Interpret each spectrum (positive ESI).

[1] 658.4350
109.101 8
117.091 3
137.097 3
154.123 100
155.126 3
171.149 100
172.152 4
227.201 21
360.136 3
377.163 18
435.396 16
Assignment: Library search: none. Formula: undetermined. By mass alone: 171.149 C9H19N2O+, 154.123 C9H16NO+, 109.101 C8H13+. Eluted at 11.5 min.

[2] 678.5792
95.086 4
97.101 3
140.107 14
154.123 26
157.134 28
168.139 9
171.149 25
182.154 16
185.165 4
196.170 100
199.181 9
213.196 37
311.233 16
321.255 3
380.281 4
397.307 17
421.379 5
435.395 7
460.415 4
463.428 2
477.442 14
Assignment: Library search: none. Candidate ion formulas, none certain: C40H76N3O5+ (score 0.13, explains 100%). By mass alone: 171.149 C9H19N2O+, 168.139 C10H18NO+, 157.134 C8H17N2O+, 154.123 C9H16NO+, 140.107 C8H14NO+. Eluted at 11.6 min.

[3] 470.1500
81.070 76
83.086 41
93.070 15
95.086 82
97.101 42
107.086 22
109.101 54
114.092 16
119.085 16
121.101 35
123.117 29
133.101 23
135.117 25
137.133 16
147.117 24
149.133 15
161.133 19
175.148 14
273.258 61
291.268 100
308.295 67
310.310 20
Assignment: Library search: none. Formula: undetermined. By mass alone: 161.133 C12H17+, 149.133 C11H17+, 147.117 C11H15+, 137.133 C10H17+, 135.117 C10H15+, 133.101 C10H13+, 123.117 C9H15+, 121.101 C9H13+, 119.085 C9H11+, 114.092 C6H12NO+, 109.101 C8H13+, 107.086 C8H11+, 97.101 C7H13+, 95.086 C7H11+, 93.070 C7H9+, 83.086 C6H11+, 81.070 C6H9+. Eluted at 11.6 min.

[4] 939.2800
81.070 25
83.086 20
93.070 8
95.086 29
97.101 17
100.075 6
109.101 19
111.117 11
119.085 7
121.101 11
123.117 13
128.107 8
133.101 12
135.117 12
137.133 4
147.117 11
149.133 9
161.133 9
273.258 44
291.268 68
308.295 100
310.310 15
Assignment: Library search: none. Formula: undetermined. By mass alone: 161.133 C12H17+, 149.133 C11H17+, 147.117 C11H15+, 135.117 C10H15+, 133.101 C10H13+, 128.107 C7H14NO+, 123.117 C9H15+, 121.101 C9H13+, 119.085 C9H11+, 111.117 C8H15+, 109.101 C8H13+, 97.101 C7H13+, 95.086 C7H11+, 93.070 C7H9+, 83.086 C6H11+, 81.070 C6H9+. Eluted at 11.6 min.

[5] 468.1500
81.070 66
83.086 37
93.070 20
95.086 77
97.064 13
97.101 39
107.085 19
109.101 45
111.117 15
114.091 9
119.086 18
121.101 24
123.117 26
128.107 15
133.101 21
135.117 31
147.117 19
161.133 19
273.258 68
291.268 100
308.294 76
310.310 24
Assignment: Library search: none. Formula: undetermined. By mass alone: 161.133 C12H17+, 147.117 C11H15+, 135.117 C10H15+, 133.101 C10H13+, 128.107 C7H14NO+, 123.117 C9H15+, 121.101 C9H13+, 119.086 C9H11+, 114.091 C6H12NO+, 111.117 C8H15+, 109.101 C8H13+, 107.085 C8H11+, 97.101 C7H13+, 95.086 C7H11+, 93.070 C7H9+, 83.086 C6H11+, 81.070 C6H9+. Eluted at 11.6 min.

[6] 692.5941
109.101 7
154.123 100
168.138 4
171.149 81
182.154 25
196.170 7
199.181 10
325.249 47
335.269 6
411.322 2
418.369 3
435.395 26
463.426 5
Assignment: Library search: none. Candidate ion formulas, none certain: C41H78N3O5+ (score 0.34, explains 98%). By mass alone: 171.149 C9H19N2O+, 154.123 C9H16NO+, 109.101 C8H13+. Eluted at 11.6 min.

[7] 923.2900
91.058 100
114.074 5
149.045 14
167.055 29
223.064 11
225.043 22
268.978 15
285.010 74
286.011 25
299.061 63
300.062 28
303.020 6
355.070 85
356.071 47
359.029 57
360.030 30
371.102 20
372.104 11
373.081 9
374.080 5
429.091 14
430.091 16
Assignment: Reads as siloxane background ion. Eluted at 11.8 min.

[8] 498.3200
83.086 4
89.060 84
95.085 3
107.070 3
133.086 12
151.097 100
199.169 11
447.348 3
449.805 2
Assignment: Best ion formula, uncertain: C25H49KNO6+. Another ion of the same compound would help confirm this. Eluted at 11.8 min.
Peak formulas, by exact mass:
151.097: C6H15O4+
199.169: C12H23O2+

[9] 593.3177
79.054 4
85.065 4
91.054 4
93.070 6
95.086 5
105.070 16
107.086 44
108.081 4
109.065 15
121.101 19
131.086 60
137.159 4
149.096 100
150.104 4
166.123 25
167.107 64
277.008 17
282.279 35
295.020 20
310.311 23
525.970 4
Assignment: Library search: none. Formula: undetermined. By mass alone: 166.123 C10H16NO+, 149.096 C10H13O+, 131.086 C10H11+, 121.101 C9H13+, 109.065 C7H9O+, 107.086 C8H11+, 105.070 C8H9+, 93.070 C7H9+. Eluted at 11.8 min.

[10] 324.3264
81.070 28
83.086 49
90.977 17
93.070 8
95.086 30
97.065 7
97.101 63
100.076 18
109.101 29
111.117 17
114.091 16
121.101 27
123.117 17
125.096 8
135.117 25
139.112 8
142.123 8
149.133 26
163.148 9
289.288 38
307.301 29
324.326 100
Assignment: Likely the lipid FA 21:1 amide (C21H41NO, [M+H]+). Eluted at 12.0 min.
Peak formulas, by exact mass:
81.070: C6H9+
83.086: C6H11+
93.070: C7H9+
95.086: C7H11+
97.065: C6H9O+
97.101: C7H13+
100.076: C5H10NO+
109.101: C8H13+
111.117: C8H15+
114.091: C6H12NO+
121.101: C9H13+
123.117: C9H15+
125.096: C8H13O+
135.117: C10H15+
139.112: C9H15O+
142.123: C8H16NO+
149.133: C11H17+
163.148: C12H19+
289.288: C21H37+ (H2O + NH3 lost)
307.301: C21H39O+ (NH3 lost)
324.326: C21H42NO+ (precursor)

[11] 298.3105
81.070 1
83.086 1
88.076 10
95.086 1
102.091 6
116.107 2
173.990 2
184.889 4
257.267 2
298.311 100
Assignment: [M+H]+ of C19H39NO; a weak lead is nonadecanamide, CCCCCCCCCCCCCCCCCCC(N)=O or something close to it. Eluted at 12.0 min.
Peak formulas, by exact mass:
81.070: C6H9+
83.086: C6H11+
88.076: C4H10NO+
95.086: C7H11+
102.091: C5H12NO+
116.107: C6H14NO+
298.311: C19H40NO+ (precursor)
Structure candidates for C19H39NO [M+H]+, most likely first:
nonadecanamide, CCCCCCCCCCCCCCCCCCC(N)=O 27%
none of these 73%

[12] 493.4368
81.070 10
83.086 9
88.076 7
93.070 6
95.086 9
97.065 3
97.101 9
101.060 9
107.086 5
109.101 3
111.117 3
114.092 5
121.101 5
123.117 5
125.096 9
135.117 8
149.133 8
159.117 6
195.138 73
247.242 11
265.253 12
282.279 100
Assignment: Best ion formula, uncertain: C30H57N2O3+. Eluted at 12.2 min.
Peak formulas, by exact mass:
81.070: C6H9+
83.086: C6H11+
88.076: C4H10NO+
93.070: C7H9+
95.086: C7H11+
97.101: C7H13+
101.060: C5H9O2+
107.086: C8H11+
114.092: C6H12NO+
121.101: C9H13+
123.117: C9H15+
125.096: C8H13O+
135.117: C10H15+
149.133: C11H17+
159.117: C12H15+
195.138: C12H19O2+
247.242: C18H31+
265.253: C18H33O+
282.279: C18H36NO+

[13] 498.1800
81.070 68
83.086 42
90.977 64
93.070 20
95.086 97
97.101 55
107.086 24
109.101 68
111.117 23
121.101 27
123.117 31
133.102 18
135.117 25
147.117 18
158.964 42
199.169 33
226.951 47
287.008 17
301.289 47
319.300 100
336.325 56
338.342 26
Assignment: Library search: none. Formula: undetermined. By mass alone: 147.117 C11H15+, 135.117 C10H15+, 133.102 C10H13+, 123.117 C9H15+, 121.101 C9H13+, 111.117 C8H15+, 109.101 C8H13+, 107.086 C8H11+, 97.101 C7H13+, 95.086 C7H11+, 93.070 C7H9+, 83.086 C6H11+, 81.070 C6H9+. Eluted at 12.2 min.

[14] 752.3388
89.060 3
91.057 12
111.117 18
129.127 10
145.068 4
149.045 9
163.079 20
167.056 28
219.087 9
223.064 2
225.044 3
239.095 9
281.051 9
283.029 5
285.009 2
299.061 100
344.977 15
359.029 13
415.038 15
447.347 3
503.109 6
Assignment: Reads as siloxane background ion. Eluted at 12.3 min.

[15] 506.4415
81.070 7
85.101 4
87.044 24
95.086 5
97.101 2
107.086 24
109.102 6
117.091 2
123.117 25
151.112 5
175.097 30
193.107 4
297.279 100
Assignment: Likely formula C28H56O6 ([M+NH4]+, ion C28H60NO6+). This scan alone may not settle the call. Eluted at 12.5 min.
Peak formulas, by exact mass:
81.070: C6H9+
85.101: C6H13+
87.044: C4H7O2+
95.086: C7H11+
107.086: C8H11+
109.102: C8H13+
123.117: C9H15+
151.112: C10H15O+
175.097: C8H15O4+

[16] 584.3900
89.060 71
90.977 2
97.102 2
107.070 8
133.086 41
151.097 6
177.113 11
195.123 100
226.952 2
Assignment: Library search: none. Formula: undetermined. By mass alone: 133.086 C6H13O3+, 107.070 C4H11O3+, 89.060 C4H9O2+. Eluted at 12.7 min.

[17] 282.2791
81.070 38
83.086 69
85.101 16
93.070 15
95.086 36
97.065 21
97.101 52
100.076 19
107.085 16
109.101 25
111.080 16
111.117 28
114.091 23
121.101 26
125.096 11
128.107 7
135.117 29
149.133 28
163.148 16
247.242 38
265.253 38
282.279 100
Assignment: A weak lead: FA 18:1 amide, C18H35NO, [M+H]+. Eluted at 13.9 min.
Peak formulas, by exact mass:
81.070: C6H9+
83.086: C6H11+
85.101: C6H13+
93.070: C7H9+
95.086: C7H11+
97.065: C6H9O+
97.101: C7H13+
100.076: C5H10NO+
107.085: C8H11+
109.101: C8H13+
111.080: C7H11O+
111.117: C8H15+
114.091: C6H12NO+
121.101: C9H13+
125.096: C8H13O+
128.107: C7H14NO+
135.117: C10H15+
149.133: C11H17+
247.242: C18H31+ (H2O + NH3 lost)
265.253: C18H33O+ (NH3 lost)
282.279: C18H36NO+ (precursor)

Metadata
Source given for the study: environmental samples
Mass spectrometer: Q Exactive
Sample: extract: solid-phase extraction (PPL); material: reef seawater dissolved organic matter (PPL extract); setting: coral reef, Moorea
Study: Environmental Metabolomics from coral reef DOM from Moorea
